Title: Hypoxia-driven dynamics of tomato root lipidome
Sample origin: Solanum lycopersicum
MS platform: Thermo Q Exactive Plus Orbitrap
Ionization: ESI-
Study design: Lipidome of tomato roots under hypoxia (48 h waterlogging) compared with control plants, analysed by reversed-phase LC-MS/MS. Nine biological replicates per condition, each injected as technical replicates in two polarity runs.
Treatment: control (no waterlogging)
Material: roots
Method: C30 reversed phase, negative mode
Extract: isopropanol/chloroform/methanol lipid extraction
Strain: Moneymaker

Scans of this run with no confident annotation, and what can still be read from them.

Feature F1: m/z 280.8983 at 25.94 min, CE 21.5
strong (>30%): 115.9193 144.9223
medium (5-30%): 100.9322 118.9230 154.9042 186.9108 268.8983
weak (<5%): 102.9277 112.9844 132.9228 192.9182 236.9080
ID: Reads as inorganic or metal-containing ion. Estimated probability 0.80.

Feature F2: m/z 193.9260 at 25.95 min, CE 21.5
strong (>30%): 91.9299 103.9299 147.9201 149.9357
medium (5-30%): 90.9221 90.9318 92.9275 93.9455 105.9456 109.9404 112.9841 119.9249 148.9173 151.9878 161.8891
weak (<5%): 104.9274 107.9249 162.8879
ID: Reads as inorganic or metal-containing ion. Estimated probability 0.80.

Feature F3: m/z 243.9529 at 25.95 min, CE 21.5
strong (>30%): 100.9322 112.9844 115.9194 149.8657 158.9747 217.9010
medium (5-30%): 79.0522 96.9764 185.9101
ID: Reads as inorganic or metal-containing ion. Estimated probability 0.80.

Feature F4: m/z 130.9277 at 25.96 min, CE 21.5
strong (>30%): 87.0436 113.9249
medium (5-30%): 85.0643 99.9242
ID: Reads as inorganic or metal-containing ion. Estimated probability 0.80. The spectrum may be mixed.

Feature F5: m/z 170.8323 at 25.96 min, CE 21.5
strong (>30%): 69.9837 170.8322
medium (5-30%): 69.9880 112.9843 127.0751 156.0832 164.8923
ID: Reads as inorganic or metal-containing ion. A better scan would help confirm this. Estimated probability 0.78. The spectrum may be mixed.

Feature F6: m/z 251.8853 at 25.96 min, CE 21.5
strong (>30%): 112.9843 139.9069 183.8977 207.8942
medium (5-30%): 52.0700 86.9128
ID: Reads as inorganic or metal-containing ion. Estimated probability 0.80.

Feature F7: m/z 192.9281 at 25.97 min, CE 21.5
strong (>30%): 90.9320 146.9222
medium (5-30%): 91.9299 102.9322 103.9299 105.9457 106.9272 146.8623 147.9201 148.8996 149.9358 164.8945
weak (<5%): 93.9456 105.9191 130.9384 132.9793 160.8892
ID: Reads as inorganic or metal-containing ion. Estimated probability 0.80.

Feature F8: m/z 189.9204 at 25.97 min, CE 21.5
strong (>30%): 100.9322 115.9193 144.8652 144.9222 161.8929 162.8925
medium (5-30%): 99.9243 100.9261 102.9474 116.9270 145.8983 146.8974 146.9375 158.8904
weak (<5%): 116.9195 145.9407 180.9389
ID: Reads as inorganic or metal-containing ion. Estimated probability 0.80.

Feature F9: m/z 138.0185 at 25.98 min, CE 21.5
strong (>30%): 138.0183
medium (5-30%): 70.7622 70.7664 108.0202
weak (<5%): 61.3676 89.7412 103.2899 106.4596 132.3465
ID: Reads as inorganic or metal-containing ion. A better scan would help confirm this. Estimated probability 0.78.

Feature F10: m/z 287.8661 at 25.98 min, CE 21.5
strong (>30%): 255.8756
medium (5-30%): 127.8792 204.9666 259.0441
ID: Reads as inorganic or metal-containing ion. Estimated probability 0.65.

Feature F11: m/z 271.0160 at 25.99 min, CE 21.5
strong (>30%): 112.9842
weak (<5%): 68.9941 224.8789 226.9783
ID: Reads as inorganic or metal-containing ion. Estimated probability 0.80.

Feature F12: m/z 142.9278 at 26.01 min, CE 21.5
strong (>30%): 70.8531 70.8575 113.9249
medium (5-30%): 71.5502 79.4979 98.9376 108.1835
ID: Reads as inorganic or metal-containing ion. A better scan would help confirm this. Estimated probability 0.78.

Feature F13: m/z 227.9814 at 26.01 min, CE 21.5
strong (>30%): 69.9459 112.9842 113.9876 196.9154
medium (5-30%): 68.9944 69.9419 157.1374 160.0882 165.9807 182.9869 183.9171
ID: Reads as inorganic or metal-containing ion. Estimated probability 0.80.

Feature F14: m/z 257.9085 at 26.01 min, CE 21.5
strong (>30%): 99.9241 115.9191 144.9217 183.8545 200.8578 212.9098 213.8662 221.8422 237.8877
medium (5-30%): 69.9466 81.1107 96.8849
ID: Reads as inorganic or metal-containing ion. Estimated probability 0.80.

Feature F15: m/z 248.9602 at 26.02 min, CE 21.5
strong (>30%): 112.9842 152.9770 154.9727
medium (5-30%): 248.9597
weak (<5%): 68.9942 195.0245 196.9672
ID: Reads as inorganic or metal-containing ion. Estimated probability 0.80.

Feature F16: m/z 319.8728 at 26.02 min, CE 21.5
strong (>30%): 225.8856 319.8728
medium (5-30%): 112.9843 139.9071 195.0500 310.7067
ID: Reads as inorganic or metal-containing ion. Estimated probability 0.80.

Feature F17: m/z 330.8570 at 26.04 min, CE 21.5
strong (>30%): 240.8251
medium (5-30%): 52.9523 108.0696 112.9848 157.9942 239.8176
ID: Reads as inorganic or metal-containing ion. A better scan would help confirm this. Estimated probability 0.78.

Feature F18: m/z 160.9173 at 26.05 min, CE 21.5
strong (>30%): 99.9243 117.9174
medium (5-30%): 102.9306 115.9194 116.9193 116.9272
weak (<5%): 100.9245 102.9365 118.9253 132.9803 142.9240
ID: Reads as inorganic or metal-containing ion. Estimated probability 0.80. The spectrum may be mixed.

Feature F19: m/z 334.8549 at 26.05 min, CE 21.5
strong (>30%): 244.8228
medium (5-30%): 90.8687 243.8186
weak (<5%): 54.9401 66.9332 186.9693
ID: Reads as inorganic or metal-containing ion. Estimated probability 0.65.

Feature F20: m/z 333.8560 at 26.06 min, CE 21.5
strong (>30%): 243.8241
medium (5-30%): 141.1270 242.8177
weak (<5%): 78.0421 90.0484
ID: Reads as inorganic or metal-containing ion. Estimated probability 0.65.

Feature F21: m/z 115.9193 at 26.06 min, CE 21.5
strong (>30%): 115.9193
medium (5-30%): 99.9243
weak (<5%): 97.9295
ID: Reads as inorganic or metal-containing ion. A better scan would help confirm this. Estimated probability 0.78.

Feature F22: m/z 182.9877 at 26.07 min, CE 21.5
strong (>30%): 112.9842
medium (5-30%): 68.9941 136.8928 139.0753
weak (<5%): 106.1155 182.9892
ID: Reads as inorganic or metal-containing ion. A better scan would help confirm this. Estimated probability 0.78.

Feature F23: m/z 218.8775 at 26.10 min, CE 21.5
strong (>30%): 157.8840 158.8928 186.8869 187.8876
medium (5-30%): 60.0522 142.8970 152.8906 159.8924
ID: Reads as inorganic or metal-containing ion. Estimated probability 0.80.

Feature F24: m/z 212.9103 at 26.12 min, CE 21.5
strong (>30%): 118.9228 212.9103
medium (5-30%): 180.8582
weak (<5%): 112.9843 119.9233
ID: Reads as inorganic or metal-containing ion. Estimated probability 0.80.

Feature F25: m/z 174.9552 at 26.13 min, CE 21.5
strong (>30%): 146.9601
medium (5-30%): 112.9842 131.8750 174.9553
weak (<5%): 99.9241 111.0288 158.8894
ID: Reads as inorganic or metal-containing ion. A better scan would help confirm this. Estimated probability 0.78.
